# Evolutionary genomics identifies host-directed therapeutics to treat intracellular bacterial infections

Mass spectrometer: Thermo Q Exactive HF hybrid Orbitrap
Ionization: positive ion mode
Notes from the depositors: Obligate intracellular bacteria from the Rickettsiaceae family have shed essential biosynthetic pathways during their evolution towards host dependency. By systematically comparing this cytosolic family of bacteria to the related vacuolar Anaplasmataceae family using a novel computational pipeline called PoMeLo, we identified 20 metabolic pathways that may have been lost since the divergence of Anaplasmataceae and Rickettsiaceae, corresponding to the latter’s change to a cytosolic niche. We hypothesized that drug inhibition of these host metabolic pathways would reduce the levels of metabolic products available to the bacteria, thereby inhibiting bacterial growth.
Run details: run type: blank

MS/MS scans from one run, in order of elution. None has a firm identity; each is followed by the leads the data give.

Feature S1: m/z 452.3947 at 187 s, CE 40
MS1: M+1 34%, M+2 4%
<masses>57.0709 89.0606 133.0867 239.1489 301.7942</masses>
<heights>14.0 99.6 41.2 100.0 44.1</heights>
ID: The ion is C24H54NO6+.
Annotated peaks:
57.0709 C4H9+

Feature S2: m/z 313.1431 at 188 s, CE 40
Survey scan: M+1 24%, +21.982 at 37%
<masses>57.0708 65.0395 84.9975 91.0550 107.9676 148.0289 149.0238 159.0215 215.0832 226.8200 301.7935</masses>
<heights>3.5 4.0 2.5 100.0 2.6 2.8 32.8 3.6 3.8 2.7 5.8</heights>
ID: [M+H]+ of C19H20O4; probably Benzyl butyl phthalate, CCCCOC(=O)c1ccccc1C(=O)OCc1ccccc1 or a near isomer.
Ranked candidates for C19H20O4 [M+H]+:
Benzyl butyl phthalate, CCCCOC(=O)c1ccccc1C(=O)OCc1ccccc1 (81%)
other (19%)
Annotated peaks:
91.0550 C7H7+
149.0238 C8H5O3+ loss of C11H16O

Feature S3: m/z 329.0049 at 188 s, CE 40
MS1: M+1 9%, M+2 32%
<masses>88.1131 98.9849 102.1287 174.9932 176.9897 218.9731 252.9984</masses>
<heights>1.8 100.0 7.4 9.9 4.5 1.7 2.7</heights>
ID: Ion formula probably C9H19Cl3O4P+. What was isolated is the M+2 isotope of that ion.

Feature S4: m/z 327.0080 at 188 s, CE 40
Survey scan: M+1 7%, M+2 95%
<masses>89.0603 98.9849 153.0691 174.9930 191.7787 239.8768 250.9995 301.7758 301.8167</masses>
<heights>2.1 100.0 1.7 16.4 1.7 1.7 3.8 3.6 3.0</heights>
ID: Ion formula probably C9H19Cl3O4P+.

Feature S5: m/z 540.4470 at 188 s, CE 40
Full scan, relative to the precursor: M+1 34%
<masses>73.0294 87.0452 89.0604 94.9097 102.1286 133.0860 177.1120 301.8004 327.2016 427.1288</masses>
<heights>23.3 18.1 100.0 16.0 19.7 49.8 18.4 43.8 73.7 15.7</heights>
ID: Tentatively CCCCCCCCCCCCCCOCCOCCOCCOCCOCCOCCOCCO or a related isomer (C28H58O8, [M+NH4]+).
Ranked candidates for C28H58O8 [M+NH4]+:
CCCCCCCCCCCCCCOCCOCCOCCOCCOCCOCCOCCO (57%)
other (43%)
Annotated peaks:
73.0294 C3H5O2+
87.0452 C4H7O2+

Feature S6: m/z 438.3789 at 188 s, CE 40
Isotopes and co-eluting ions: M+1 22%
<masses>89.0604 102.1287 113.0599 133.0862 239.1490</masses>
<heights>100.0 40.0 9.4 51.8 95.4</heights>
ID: Ion formula probably C23H52NO6+.
Annotated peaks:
113.0599 C6H9O2+

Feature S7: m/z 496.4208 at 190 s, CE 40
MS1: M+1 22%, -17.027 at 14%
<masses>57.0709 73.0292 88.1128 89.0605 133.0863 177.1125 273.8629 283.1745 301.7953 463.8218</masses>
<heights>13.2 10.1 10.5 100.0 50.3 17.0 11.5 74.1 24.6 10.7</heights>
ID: Likely formula C26H54O7 ([M+NH4]+, ion C26H58NO7+).
Ranked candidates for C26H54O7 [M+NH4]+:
3,6,9,12,15,18-Hexaoxadotriacontan-1-ol, CCCCCCCCCCCCCCOCCOCCOCCOCCOCCOCCO (30%)
CCCCCCCCCCCCC(C)OCCOCCOCCOCCOCCOCCO (in silico) (7%)
other (63%)
Annotated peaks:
57.0709 C4H9+
73.0292 C3H5O2+

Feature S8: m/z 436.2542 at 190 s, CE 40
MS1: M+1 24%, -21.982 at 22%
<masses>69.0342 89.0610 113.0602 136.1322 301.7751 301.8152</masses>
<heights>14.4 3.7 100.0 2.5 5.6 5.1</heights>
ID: [M+NH4]+ of C20H34O9; best candidate, uncertain: C=C(C)C(=O)OCCOCCOCCOCCOCCOCCOC(=O)C(=C)C. Class: Carboxylic acids and derivatives.
Ranked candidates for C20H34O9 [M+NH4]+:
C=C(C)C(=O)OCCOCCOCCOCCOCCOCCOC(=O)C(=C)C (68%)
other (32%)
Annotated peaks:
69.0342 C4H5O+
113.0602 C6H9O2+

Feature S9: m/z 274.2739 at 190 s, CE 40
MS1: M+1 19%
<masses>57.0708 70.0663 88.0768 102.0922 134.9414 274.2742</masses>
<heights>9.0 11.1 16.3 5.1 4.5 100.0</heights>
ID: Tentatively Lauryldiethanolamine, CCCCCCCCCCCCN(CCO)CCO or a related isomer (C16H35NO2, [M+H]+).
Ranked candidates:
Palmitic acid, CCCCCCCCCCCCCCCC(=O)O as [M+NH4]+ (30%)
Lauryldiethanolamine, CCCCCCCCCCCCN(CCO)CCO as [M+H]+ (30%)
other (40%)
Annotated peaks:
57.0708 C4H9+
70.0663 C4H8N+
88.0768 C4H10NO+ loss of C12H26O
102.0922 C5H12NO+ loss of C11H24O
274.2742 C16H36NO2+ precursor

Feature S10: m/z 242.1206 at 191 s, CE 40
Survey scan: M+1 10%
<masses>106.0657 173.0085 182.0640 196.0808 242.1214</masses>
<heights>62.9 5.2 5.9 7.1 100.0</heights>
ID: Ion formula probably C12H20NO2S+. This scan alone may not settle the call.
Annotated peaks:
106.0657 C7H8N+ loss of C5H12O2S
182.0640 C9H12NOS+ loss of C3H8O
196.0808 C10H14NOS+ loss of C2H6O
242.1214 C12H20NO2S+ precursor

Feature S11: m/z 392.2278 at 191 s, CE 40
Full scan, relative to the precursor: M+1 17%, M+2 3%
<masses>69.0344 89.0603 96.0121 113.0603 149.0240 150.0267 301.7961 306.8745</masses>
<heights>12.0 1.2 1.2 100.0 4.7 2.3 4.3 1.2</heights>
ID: [M+NH4]+ of C18H30O8; best candidate, uncertain: C=C(C)C(=O)OCCOCCOCCOCCOCCOC(=O)C(=C)C.
Ranked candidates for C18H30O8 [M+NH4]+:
C=C(C)C(=O)OCCOCCOCCOCCOCCOC(=O)C(=C)C (67%)
other (33%)
Annotated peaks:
69.0344 C4H5O+
113.0603 C6H9O2+
149.0240 C8H5O3+

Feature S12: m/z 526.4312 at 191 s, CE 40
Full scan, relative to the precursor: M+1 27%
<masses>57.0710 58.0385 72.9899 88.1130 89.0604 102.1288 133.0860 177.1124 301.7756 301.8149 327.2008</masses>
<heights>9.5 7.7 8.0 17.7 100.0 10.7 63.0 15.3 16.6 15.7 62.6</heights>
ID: Likely formula C27H56O8 ([M+NH4]+, ion C27H60NO8+). Class: Organooxygen compounds.
Ranked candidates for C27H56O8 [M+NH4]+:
CCCCCCCCCCCCCOCCOCCOCCOCCOCCOCCOCCO (26%)
CCCCCCCCCCCC(C)OCCOCCOCCOCCOCCOCCOCCO (in silico) (6%)
other (68%)
Annotated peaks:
57.0710 C4H9+

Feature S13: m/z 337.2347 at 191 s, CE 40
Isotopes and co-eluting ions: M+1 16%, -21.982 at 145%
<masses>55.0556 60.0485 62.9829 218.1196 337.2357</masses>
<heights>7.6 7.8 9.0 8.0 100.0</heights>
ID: The ion is C18H34NaO4+. This ion alone may not settle the call.

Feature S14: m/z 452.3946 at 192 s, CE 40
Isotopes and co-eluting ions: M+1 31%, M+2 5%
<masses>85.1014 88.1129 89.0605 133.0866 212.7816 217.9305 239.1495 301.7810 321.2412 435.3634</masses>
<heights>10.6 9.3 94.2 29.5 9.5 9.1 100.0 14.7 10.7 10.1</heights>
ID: [M+NH4]+ of C24H50O6; probably CCCCCCCCCCCCCCOCCOCCOCCOCCOCCO or a near isomer.
Ranked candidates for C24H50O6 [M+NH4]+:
CCCCCCCCCCCCCCOCCOCCOCCOCCOCCO (72%)
other (28%)
Annotated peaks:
85.1014 C6H13+
239.1495 C10H23O6+

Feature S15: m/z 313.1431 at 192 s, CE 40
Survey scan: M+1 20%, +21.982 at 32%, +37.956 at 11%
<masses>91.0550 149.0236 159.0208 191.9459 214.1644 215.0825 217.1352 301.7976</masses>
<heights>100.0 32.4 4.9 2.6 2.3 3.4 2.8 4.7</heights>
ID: [M+H]+ of C19H20O4; probably Benzyl butyl phthalate, CCCCOC(=O)c1ccccc1C(=O)OCc1ccccc1 or a near isomer.
Ranked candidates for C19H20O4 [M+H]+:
Benzyl butyl phthalate, CCCCOC(=O)c1ccccc1C(=O)OCc1ccccc1 (82%)
other (18%)
Annotated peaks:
91.0550 C7H7+
149.0236 C8H5O3+ loss of C11H16O
